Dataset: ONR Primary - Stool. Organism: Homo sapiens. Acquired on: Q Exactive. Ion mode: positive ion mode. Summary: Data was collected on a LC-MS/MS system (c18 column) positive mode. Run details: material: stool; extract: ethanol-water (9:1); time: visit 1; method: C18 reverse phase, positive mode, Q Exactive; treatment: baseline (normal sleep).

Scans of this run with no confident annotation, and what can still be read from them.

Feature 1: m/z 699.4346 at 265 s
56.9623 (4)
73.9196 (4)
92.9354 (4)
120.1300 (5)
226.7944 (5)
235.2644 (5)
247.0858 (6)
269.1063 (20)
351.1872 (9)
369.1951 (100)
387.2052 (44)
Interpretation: Ranked ion formulas (unconfirmed): C34H69O10P2+, score 0.37; C39H65NaO7P+, score 0.18. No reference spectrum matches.

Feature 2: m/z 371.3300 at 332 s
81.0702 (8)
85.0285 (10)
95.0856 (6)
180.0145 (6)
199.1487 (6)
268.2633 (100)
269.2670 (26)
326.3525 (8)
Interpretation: Fragments with one fitting formula: 95.0856 C7H11+, 85.0285 C4H5O2+, 81.0702 C6H9+. No formula scored well. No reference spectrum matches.

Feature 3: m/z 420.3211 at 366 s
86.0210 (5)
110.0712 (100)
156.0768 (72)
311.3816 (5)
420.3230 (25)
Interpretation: A weak lead: FA 18:1 amide of histidine, C24H41N3O3, [M+H]+. Confidence 0.51.
